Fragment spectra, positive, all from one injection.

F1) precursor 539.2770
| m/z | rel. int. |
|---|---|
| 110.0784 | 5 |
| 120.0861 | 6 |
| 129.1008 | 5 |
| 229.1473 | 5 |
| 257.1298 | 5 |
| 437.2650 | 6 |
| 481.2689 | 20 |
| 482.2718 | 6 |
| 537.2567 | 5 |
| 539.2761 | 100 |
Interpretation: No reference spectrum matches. Tentative formulas, best first: C27H43N2O7S+, score 0.10. Eluted at 3.9 min.

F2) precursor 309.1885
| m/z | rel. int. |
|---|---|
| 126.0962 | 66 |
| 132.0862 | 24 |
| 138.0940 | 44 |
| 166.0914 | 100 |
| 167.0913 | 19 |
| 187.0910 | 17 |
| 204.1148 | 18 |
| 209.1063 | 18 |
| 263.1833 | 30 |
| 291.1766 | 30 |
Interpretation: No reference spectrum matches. Formula: undetermined. Mass differences fit H2O to 291.1766, CH2O2 to 263.1833. Eluted at 4.5 min.

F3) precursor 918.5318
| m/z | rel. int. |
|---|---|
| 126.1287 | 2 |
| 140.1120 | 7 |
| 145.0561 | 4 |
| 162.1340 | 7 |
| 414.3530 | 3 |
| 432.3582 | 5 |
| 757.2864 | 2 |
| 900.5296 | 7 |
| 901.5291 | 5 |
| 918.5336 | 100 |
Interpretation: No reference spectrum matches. Formula: undetermined. Mass differences fit H2O to 900.5296. Low-mass fragments fit 126.1287 C8H16N+. Eluted at 4.7 min.

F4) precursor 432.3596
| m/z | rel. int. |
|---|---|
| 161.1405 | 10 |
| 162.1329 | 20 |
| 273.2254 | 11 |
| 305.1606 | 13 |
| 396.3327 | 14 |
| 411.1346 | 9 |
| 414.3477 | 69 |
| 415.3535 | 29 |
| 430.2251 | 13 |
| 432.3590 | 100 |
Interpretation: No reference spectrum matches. Tentative formulas, best first: C26H46N3O2+, score 0.23. Mass differences fit H2O to 414.3477. Low-mass fragments fit 161.1405 C6H17N4O+. Eluted at 4.7 min.

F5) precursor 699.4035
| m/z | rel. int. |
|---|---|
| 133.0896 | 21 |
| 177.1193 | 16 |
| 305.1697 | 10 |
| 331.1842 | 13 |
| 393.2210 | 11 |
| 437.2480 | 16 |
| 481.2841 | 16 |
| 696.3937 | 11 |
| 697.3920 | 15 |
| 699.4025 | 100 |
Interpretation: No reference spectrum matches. Formula: undetermined. Eluted at 5.0 min.

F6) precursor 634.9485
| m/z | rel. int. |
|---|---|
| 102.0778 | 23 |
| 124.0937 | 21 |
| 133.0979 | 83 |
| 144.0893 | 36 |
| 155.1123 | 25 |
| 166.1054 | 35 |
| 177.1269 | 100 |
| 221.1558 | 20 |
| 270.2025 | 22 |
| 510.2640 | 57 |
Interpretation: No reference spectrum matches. Formula: undetermined. Eluted at 5.3 min.

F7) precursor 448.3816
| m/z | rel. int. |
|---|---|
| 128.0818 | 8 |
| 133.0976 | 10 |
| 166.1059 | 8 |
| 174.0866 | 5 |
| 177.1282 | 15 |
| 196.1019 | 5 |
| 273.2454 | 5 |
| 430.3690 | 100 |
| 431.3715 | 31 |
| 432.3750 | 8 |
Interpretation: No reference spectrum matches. Tentative formulas, best first: C28H50NO3+, score 0.78. Top candidate: [M+H]+ of C28H49NO3. Mass differences fit H2O to 430.3690. Eluted at 5.3 min.

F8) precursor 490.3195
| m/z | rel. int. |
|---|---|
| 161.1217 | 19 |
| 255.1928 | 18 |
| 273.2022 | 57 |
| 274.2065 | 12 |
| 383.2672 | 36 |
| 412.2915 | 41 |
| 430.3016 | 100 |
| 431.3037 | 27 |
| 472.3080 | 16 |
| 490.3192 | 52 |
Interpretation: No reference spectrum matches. Formula: undetermined. Mass differences fit H2O to 472.3080, C2H4O2 to 430.3016. Eluted at 6.2 min.

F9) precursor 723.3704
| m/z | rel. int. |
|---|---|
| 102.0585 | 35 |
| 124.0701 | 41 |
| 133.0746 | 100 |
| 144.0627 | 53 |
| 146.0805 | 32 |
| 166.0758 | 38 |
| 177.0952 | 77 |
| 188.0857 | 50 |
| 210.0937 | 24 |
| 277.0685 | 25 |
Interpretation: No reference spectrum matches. Formula: undetermined. Low-mass fragments fit 146.0805 C6H12NO3+. Eluted at 6.7 min.

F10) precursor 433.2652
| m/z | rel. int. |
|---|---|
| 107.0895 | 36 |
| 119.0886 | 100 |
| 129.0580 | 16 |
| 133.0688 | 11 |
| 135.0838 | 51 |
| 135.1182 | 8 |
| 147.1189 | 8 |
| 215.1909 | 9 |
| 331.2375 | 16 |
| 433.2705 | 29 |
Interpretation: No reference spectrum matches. Formula: undetermined. Low-mass fragments fit 135.1182 C10H15+. Eluted at 8.2 min.

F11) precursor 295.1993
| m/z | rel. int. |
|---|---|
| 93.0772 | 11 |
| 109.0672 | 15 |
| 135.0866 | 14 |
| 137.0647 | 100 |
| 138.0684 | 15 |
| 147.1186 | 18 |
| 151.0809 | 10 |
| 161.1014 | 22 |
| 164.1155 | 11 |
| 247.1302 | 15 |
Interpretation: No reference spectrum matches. Formula: undetermined. Eluted at 8.5 min.

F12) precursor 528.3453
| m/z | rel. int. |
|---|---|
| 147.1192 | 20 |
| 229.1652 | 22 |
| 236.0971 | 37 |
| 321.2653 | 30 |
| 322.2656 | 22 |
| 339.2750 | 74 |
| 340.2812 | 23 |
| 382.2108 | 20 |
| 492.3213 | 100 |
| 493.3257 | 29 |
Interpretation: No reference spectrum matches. Formula: undetermined. Mass differences fit 2 H2O to 492.3213. Eluted at 8.8 min.

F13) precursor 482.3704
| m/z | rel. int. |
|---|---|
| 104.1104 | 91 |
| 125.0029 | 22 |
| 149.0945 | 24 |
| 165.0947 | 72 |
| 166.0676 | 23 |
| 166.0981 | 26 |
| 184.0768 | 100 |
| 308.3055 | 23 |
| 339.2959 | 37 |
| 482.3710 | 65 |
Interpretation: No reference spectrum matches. Formula: undetermined. Eluted at 9.4 min.

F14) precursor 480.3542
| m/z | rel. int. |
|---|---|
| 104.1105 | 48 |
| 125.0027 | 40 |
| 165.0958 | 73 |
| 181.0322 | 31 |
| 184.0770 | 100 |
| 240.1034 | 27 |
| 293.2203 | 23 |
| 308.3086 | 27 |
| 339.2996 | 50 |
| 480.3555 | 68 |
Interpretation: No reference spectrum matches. Formula: undetermined. Eluted at 9.5 min.

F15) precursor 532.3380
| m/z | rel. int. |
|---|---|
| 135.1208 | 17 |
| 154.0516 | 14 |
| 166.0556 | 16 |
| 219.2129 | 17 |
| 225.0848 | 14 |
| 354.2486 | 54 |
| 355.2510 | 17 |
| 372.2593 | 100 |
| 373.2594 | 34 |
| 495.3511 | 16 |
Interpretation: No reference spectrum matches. Formula: undetermined. Eluted at 9.7 min.

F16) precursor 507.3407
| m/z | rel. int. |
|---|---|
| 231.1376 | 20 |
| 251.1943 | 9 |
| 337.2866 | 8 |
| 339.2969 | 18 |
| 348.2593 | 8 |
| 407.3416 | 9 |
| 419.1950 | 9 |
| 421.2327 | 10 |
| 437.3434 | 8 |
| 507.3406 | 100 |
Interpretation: Best ion formula, uncertain: C26H52O7P+. Another ion of the same compound would help confirm this. Eluted at 10.2 min.

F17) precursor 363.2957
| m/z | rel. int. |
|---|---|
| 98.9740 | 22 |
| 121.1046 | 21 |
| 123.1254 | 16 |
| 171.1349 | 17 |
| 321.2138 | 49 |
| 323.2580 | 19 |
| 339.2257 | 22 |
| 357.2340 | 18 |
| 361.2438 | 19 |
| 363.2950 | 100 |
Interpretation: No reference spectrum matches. Formula: undetermined. Eluted at 10.6 min.

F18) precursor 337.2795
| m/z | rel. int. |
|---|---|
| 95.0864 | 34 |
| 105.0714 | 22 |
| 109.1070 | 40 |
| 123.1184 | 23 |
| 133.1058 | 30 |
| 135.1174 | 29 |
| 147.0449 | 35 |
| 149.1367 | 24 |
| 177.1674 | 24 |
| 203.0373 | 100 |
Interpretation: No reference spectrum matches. Formula: undetermined. Low-mass fragments fit 135.1174 C10H15+, 123.1184 C9H15+, 95.0864 C7H11+. Eluted at 10.9 min.

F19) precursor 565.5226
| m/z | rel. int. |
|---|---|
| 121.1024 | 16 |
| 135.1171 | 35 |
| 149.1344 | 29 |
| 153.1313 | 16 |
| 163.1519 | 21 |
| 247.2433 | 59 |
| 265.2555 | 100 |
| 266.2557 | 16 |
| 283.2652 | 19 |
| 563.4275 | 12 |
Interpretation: Best ion formula, uncertain: C36H69O4+. Likely class: Fatty Acyls. This scan alone may not settle the call. Estimated probability 0.89. Eluted at 12.7 min.

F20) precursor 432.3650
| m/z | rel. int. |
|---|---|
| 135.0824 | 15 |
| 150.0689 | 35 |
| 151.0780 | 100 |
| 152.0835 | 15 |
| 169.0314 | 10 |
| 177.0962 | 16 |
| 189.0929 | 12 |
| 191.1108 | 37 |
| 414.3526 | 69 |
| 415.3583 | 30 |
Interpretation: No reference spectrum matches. Formula: undetermined. Mass differences fit H2O to 414.3526. Eluted at 12.8 min.

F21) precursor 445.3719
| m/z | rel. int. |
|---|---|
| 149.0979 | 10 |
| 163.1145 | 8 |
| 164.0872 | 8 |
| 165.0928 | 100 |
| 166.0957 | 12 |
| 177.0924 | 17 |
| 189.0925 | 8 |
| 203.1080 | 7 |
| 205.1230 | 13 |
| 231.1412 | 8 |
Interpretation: Composition C29H49O3+; not identified further. Likely class: Prenol lipids. This scan alone may not settle the call. Estimated probability 0.97. Eluted at 13.2 min.

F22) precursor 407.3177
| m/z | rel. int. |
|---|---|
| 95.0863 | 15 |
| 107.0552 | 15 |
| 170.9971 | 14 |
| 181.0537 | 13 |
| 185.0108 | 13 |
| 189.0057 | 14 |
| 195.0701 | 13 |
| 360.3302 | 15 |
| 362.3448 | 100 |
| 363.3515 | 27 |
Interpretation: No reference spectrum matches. Formula: undetermined. Low-mass fragments fit 95.0863 C7H11+. Eluted at 13.3 min.

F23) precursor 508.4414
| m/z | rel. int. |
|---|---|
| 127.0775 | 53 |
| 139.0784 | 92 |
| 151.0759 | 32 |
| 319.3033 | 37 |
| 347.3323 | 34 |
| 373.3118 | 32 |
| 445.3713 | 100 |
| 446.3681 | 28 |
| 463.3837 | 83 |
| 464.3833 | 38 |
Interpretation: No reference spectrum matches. Formula: undetermined. Mass differences fit C2H7N to 463.3837. Eluted at 13.6 min.

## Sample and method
Sample origin: Homo sapiens
Mass spectrometer: maXis
Study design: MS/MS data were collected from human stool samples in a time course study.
Method: maXis instrument, MS/MS
Material: stool
Data set: Human Stool Study from Human Stool
Tags: Human, Time Course, Stool
